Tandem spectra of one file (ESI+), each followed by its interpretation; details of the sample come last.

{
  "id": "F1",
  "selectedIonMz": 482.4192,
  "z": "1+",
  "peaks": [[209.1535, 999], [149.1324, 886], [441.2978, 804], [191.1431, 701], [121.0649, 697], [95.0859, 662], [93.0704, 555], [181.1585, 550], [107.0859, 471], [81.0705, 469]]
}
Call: Likely formula C29H52O4 ([M+NH4]+, ion C29H56NO4+). Confidence 0.89. Observed at 461 s.
Assigned peaks: 209.1535 C13H21O2+ | 191.1431 C13H19O+ | 181.1585 C12H21O+ | 149.1324 C11H17+ | 121.0649 C8H9O+ | 107.0859 C8H11+ | 95.0859 C7H11+ | 93.0704 C7H9+ | 81.0705 C6H9+

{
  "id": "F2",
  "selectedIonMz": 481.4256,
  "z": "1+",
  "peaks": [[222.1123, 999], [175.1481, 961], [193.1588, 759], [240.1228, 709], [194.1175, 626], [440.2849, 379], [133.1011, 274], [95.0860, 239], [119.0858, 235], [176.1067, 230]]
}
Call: The ion is C30H57O4+. This ion alone may not settle the call. Confidence 0.90. Observed at 473 s.
Assigned peaks: 193.1588 C13H21O+ | 175.1481 C13H19+ | 133.1011 C10H13+ | 119.0858 C9H11+ | 95.0860 C7H11+

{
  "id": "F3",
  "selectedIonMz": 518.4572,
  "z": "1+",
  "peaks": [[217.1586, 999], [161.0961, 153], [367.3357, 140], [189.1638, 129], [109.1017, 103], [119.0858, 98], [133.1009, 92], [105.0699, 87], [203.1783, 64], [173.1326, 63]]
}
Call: Ranked ion formulas (unconfirmed): C33H60NO3+ (86% of fragment height). The first would be C33H59NO3 as [M+H]+. Under C33H60NO3+: peaks explained: 217.1586 C15H21O+, 189.1638 C14H21+, 173.1326 C13H17+, 161.0961 C11H13O+, 133.1009 C10H13+, 119.0858 C9H11+, 109.1017 C8H13+, 105.0699 C8H9+. Observed at 456 s.

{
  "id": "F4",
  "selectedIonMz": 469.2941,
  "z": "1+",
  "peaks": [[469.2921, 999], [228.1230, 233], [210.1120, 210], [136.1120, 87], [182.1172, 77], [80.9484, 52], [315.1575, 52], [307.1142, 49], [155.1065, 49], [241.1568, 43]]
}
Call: The ion is C27H42NaO5+. This ion alone may not settle the call. Observed at 462 s.

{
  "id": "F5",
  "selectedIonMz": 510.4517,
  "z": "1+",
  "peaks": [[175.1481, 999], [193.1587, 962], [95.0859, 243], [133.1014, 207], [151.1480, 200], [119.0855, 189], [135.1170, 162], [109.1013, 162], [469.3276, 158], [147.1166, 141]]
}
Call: Ranked ion formulas (unconfirmed): C31H60NO4+ (85% of fragment height). Under C31H60NO4+: fragments: 193.1587 C13H21O+, 175.1481 C13H19+, 151.1480 C11H19+, 147.1166 C11H15+, 135.1170 C10H15+, 133.1014 C10H13+, 119.0855 C9H11+, 109.1013 C8H13+, 95.0859 C7H11+. Observed at 454 s.

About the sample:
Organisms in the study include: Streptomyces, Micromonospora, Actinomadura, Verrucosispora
Acquired on: Q Exactive
Study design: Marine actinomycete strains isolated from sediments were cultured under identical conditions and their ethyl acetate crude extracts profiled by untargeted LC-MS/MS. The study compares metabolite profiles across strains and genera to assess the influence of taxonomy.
Strain: PTE-041
Time: 7 days
Material: bacterial culture crude extract
Medium: medium A1
Method: Q Exactive, C18, positive mode
Extract: ethyl acetate
Project: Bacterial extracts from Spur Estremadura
